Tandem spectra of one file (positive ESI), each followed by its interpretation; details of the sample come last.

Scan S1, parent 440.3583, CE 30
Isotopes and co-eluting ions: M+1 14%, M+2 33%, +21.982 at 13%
[133.086,10000] [C6H13O3+]|[89.060,9409] [C4H9O2+]|[88.112,4226]|[85.101,3582] [C6H13+]|[99.044,3062] [C5H7O2+]|[126.013,3057]
Result: Best ion formula, uncertain: C22H50NO7+. (p = 0.72). Observed at 2.0 min.

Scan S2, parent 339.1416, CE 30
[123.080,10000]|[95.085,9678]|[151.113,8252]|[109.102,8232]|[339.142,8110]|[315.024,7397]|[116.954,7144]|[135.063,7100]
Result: Best ion formula, uncertain: C15H24NaO7+. This ion alone may not settle the call. The spectrum may be mixed. Observed at 2.0 min.

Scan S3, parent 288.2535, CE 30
[106.086,10000] [C4H12NO2+ loss of C12H22O]|[88.076,2734] [C4H10NO+]|[113.060,2446] [C6H9O2+ loss of C10H25NO]|[167.033,1602]|[97.065,1541] [C6H9O+ loss of C10H25NO2]|[101.059,1475] [C5H9O2+ loss of C11H25NO]|[221.778,1403]
Result: Tentatively Lauryl diethanolamide, CCCCCCCCCCCC(=O)N(CCO)CCO or a related isomer (C16H33NO3, [M+H]+). (p = 0.65) The spectrum may be mixed. Observed at 2.0 min.
Structure candidates for C16H33NO3 [M+H]+, most likely first: 0.47 Lauryl diethanolamide, CCCCCCCCCCCC(=O)N(CCO)CCO; 0.53 not listed

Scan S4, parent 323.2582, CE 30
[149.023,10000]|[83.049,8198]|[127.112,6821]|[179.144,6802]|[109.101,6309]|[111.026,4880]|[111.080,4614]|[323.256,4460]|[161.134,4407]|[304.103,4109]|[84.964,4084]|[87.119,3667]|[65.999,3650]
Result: Best ion formula, uncertain: C20H35O3+. This scan alone may not settle the call. The spectrum may be mixed. Observed at 2.0 min.

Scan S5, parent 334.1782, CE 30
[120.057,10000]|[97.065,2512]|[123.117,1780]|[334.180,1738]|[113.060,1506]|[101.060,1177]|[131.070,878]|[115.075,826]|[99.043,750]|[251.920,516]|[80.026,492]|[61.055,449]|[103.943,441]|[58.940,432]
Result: Formula candidates: C15H29NO5P+, score 0.12; C16H29ClNO4+, score 0.12. By mass alone: 131.070 C6H11O3+, 123.117 C9H15+, 115.075 C6H11O2+, 113.060 C6H9O2+, 101.060 C5H9O2+, 99.043 C5H7O2+, 97.065 C6H9O+. The spectrum may be mixed. Observed at 2.0 min.

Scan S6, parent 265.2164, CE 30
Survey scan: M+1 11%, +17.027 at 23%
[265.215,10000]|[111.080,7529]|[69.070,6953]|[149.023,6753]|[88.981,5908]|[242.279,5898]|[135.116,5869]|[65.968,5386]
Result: The ion is C17H29O2+. This scan alone may not settle the call. Observed at 2.0 min.

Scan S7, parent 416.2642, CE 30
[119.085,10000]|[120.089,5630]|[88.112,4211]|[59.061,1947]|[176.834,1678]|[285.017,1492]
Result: By mass alone: 119.085 C9H11+, 88.112 C5H14N+, 59.061 C2H7N2+. The spectrum may be mixed. Observed at 2.0 min.

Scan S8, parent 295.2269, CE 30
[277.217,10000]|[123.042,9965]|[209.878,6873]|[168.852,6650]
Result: The ion is C18H31O3+. This scan alone may not settle the call. The spectrum may be mixed. Observed at 2.0 min.

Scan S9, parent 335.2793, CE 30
[122.054,10000]|[89.060,9966]|[133.086,9292]|[57.070,8276] [C4H9+]|[71.085,7422] [C5H11+]|[120.058,7197]|[195.124,5923]|[115.075,4927] [C6H11O2+]|[159.909,4382]|[317.172,4248]|[101.061,4099]|[180.167,3960]
Result: The ion is C18H39O5+. This ion alone may not settle the call. (p = 0.97) The spectrum may be mixed. Observed at 2.0 min.

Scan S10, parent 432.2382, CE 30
[119.085,10000] [C9H11+]|[88.112,4490] [C5H14N+]|[135.081,4307] [C9H11O+]|[88.970,1270]
Result: Best ion formula, uncertain: C24H34NO6+. This scan alone may not settle the call. (p = 0.88) The spectrum may be mixed. Observed at 2.0 min.

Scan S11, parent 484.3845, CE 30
[89.060,10000] [C4H9O2+]|[133.086,8931] [C6H13O3+]|[225.112,5122] [C12H17O4+]|[71.085,4373] [C5H11+]|[327.205,3840]|[88.112,3821]|[202.106,3418] [C9H16NO4+]|[91.903,3030]
Result: The ion is C24H54NO8+. This scan alone may not settle the call. (p = 0.97) The spectrum may be mixed. Observed at 2.0 min.

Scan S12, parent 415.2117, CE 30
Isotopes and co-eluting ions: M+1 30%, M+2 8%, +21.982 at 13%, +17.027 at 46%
[119.085,10000] [C9H11+]|[88.112,839]
Result: Best ion formula, uncertain: C24H31O6+. This scan alone may not settle the call. (p = 0.88). Observed at 2.0 min.
Structure candidates, most likely first: 0.21 Schizandrin, COc1cc2c(c(OC)c1OC)-c1c(cc(OC)c(OC)c1OC)CC(C)(O)C(C)C2 as [M+H-H2O]+; 0.04 Dimethyldibenzylidene sorbitol, Cc1ccc(C2OC3COC(c4ccc(C)c(C)c4)OC3C(C(O)CO)O2)cc1C as [M+H]+; 0.03 CCc1ccc(C2OC3COC(c4ccc(CC)cc4)OC3C(C(O)CO)O2)cc1 as [M+H]+; 0.72 not listed

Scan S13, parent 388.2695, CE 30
[88.112,10000] [C5H14N+]|[125.097,2893] [C8H13O+]|[255.322,2778]|[109.066,2378]
Result: Best ion formula, uncertain: C20H38NO6+. This scan alone may not settle the call. (p = 0.71) The spectrum may be mixed. Observed at 2.0 min.

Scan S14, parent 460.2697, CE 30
[119.085,10000] [C9H11+]|[135.081,3015] [C9H11O+]|[88.112,1105]|[102.127,925]|[99.044,827] [C5H7O2+]|[58.910,824]|[316.226,797] [C20H30NO2+ loss of C6H8O4]|[281.141,796]|[157.175,781]|[97.065,751] [C6H9O+]|[217.850,692]
Result: Best ion formula, uncertain: C26H38NO6+. This scan alone may not settle the call. (p = 0.80) The spectrum may be mixed. Observed at 2.0 min.

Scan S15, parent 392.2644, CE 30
[149.023,10000] [C8H5O3+]|[88.112,7471] [C5H14N+]|[113.060,6577] [C6H9O2+]|[99.044,5151] [C5H7O2+]|[123.080,4656] [C8H11O+]|[97.065,4543] [C6H9O+]|[162.098,4368]|[112.960,4133]
Result: Best ion formula, uncertain: C19H38NO7+. This scan alone may not settle the call. (p = 0.83) The spectrum may be mixed. Observed at 2.0 min.

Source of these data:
Organism or sample type: Caenorhabditis elegans
Instrument: Thermo Orbitrap ID-X Tribrid
Material: whole worms (day 1 adults)
Medium: NGM plates with OP50, 51 mM NaCl
Method: positive mode lipidomics, C18
Time: day 1 adult
Genotype: osm-8(dr170) mutant
Run details: sample source: C.Elegans tissue
Project: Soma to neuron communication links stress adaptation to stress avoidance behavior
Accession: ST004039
